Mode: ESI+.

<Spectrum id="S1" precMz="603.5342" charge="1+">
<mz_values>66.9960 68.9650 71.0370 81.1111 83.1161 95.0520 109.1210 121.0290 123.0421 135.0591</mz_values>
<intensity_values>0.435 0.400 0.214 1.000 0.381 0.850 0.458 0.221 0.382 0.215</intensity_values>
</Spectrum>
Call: Composition C39H71O4+; not identified further. This scan alone may not settle the call. RT = 1538 s

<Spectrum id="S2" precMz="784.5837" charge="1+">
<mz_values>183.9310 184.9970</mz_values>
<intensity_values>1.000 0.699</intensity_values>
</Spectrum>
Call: Tentative composition C44H83NO8P+. This scan alone may not settle the call. Some main peaks are unassigned, so the spectrum may be mixed. RT = 1538 s

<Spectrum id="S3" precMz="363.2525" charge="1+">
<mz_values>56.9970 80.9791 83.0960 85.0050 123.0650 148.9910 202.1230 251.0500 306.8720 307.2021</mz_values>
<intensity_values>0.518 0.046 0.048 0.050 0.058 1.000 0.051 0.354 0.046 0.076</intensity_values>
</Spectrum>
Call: Not annotated. RT = 1535 s

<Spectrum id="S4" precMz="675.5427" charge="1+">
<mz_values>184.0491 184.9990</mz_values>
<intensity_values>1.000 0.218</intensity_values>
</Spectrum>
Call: Tentative composition C37H76N2O6P+. RT = 1533 s.
Peaks:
184.9990 C7H6O4P+

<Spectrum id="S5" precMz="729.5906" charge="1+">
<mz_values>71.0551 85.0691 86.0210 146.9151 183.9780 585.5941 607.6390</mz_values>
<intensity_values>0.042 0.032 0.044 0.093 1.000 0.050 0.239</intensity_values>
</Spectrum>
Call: Tentative composition C41H82N2O6P+. RT = 1541 s

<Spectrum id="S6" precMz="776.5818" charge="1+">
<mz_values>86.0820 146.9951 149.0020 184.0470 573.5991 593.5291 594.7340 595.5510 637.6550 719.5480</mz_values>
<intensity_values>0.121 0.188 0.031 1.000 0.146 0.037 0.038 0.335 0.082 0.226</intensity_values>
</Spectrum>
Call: Tentative composition C42H83NO9P+. This scan alone may not settle the call. Some main peaks are unassigned, so the spectrum may be mixed. RT = 1535 s

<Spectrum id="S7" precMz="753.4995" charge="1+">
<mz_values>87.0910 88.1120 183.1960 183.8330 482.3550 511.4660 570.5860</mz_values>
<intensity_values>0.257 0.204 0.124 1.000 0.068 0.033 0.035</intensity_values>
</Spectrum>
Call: Unassigned. RT = 1540 s

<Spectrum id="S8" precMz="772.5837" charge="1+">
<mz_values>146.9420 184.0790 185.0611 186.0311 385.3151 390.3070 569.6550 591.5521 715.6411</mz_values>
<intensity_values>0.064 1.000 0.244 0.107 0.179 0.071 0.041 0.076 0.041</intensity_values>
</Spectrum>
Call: Composition C43H83NO8P+; not identified further. This scan alone may not settle the call. Some main peaks are unassigned, so the spectrum may be mixed. RT = 1538 s

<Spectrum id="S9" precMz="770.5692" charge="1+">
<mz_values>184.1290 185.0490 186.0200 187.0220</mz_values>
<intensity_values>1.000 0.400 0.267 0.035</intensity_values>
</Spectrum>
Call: Tentative composition C43H81NO8P+. This scan alone may not settle the call. Some main peaks are unassigned, so the spectrum may be mixed. RT = 1537 s

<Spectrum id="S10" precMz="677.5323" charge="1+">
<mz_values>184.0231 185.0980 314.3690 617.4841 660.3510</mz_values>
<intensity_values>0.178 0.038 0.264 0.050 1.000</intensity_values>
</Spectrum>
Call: Composition C39H74NaO7+; not identified further. This ion alone may not settle the call. Some main peaks are unassigned, so the spectrum may be mixed. RT = 1537 s

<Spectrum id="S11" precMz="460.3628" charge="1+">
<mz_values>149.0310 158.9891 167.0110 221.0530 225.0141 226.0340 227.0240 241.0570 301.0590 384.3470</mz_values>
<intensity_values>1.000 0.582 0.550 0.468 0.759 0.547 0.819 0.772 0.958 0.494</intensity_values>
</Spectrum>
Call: Tentative composition C25H50NO6+. Some main peaks are unassigned, so the spectrum may be mixed. RT = 1541 s

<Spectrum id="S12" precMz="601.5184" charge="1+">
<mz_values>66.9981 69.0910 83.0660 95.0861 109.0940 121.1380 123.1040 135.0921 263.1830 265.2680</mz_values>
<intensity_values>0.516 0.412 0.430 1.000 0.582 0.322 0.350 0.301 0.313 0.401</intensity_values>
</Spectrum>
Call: Tentative composition C39H69O4+. RT = 1538 s

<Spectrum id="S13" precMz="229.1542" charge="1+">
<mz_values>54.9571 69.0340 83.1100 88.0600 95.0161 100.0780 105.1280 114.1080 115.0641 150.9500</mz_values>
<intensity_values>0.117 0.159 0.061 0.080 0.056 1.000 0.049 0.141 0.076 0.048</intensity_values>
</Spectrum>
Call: Tentative composition C11H21N2O3+. This scan alone may not settle the call. Some main peaks are unassigned, so the spectrum may be mixed. RT = 1538 s

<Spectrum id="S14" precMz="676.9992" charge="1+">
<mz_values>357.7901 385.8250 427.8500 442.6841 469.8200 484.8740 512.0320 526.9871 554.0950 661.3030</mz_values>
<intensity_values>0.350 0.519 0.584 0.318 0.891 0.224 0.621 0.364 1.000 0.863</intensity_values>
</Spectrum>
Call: Reads as inorganic or metal-containing ion. RT = 1539 s

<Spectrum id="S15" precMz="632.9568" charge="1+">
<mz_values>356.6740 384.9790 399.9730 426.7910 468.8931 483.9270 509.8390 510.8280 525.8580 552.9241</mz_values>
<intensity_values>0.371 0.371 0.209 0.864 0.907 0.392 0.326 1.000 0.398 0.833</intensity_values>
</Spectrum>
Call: Reads as inorganic or metal-containing ion. RT = 1539 s

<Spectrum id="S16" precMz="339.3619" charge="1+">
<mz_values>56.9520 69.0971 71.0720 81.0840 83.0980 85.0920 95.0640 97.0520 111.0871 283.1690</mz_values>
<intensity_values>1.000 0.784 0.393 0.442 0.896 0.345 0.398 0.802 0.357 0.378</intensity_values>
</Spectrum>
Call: Unassigned. RT = 1537 s

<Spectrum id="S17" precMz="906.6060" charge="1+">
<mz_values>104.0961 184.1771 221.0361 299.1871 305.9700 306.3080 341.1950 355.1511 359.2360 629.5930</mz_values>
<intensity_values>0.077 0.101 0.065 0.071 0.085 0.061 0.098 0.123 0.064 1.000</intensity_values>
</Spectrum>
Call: Tentative composition C47H89NO13P+. This scan alone may not settle the call. RT = 1535 s.
Peaks:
221.0361 C11H10O3P+
341.1950 C18H29O6+
355.1511 C14H28O8P+
359.2360 C26H31O+

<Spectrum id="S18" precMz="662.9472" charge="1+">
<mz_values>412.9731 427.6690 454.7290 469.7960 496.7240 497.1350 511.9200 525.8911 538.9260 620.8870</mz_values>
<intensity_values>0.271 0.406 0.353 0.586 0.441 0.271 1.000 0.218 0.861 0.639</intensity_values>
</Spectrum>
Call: Reads as inorganic or metal-containing ion. RT = 1540 s

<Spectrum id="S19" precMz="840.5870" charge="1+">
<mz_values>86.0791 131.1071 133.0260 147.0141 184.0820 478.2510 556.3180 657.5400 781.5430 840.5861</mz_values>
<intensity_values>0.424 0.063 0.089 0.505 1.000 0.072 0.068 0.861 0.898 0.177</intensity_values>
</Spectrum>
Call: Tentative composition C48H84NNaO7P+. This ion alone may not settle the call. RT = 1542 s

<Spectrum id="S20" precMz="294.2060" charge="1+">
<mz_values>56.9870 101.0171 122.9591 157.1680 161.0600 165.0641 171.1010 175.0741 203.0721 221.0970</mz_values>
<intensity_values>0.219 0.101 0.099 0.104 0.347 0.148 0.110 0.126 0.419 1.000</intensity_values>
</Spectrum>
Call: Tentative composition C17H28NO3+. Some main peaks are unassigned, so the spectrum may be mixed. RT = 1536 s

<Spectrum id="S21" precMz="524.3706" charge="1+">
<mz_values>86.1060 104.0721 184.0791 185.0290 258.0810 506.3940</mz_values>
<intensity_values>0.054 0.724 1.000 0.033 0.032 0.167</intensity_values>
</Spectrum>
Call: Composition C26H55NO7P+; not identified further. This scan alone may not settle the call. Some main peaks are unassigned, so the spectrum may be mixed. RT = 1538 s

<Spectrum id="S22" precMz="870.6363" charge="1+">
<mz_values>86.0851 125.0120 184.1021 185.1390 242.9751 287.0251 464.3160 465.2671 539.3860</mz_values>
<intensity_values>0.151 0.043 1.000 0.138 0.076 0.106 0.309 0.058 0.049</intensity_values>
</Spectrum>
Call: Tentative composition C52H89NO7P+. This scan alone may not settle the call. RT = 1539 s

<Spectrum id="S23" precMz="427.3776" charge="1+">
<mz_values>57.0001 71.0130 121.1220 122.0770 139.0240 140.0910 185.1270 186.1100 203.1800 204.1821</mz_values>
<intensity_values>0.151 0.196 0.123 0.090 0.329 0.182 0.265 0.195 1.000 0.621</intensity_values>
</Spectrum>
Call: Composition C26H51O4+; not identified further. This scan alone may not settle the call. Some main peaks are unassigned, so the spectrum may be mixed. RT = 1540 s

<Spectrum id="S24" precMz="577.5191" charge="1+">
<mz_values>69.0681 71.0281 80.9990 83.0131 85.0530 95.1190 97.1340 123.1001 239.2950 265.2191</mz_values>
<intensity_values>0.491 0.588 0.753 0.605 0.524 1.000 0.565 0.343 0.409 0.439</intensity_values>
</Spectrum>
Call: No annotation. RT = 1535 s

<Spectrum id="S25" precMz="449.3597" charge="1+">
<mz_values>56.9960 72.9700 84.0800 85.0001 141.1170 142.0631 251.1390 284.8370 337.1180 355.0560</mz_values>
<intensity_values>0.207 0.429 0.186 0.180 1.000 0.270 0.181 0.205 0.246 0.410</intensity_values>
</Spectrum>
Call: Unknown. RT = 1541 s

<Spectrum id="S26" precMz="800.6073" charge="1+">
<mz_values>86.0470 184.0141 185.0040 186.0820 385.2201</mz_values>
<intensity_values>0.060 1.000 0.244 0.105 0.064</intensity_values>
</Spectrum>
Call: Tentative composition C45H85NO8P+. What was isolated is the M+2 isotope of that ion. RT = 1539 s

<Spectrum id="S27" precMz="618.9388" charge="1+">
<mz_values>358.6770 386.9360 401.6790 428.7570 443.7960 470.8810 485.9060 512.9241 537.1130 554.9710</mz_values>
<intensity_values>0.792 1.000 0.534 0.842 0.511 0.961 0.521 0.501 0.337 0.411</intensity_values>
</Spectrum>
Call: Reads as inorganic or metal-containing ion. RT = 1540 s

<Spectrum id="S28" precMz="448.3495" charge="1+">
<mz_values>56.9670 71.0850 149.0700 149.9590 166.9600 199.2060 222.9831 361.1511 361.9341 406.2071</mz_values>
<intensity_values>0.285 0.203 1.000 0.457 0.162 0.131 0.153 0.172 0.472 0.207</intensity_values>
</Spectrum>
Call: Unknown. RT = 1543 s

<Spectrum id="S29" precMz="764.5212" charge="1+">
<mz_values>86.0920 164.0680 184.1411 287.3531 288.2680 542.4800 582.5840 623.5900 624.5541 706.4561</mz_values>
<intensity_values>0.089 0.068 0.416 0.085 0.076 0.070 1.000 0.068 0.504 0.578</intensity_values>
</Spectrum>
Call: Tentative composition C41H76NNaO8P+. RT = 1536 s

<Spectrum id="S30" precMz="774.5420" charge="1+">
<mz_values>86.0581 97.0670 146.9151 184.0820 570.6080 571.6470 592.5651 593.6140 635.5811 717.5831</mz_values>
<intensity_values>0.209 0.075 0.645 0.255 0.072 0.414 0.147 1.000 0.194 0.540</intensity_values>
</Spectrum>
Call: Tentative composition C45H77NO7P+. This scan alone may not settle the call. Some main peaks are unassigned, so the spectrum may be mixed. RT = 1539 s

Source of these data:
Source: Homo sapiens
Instrument: Orbitrap Eclipse
Sample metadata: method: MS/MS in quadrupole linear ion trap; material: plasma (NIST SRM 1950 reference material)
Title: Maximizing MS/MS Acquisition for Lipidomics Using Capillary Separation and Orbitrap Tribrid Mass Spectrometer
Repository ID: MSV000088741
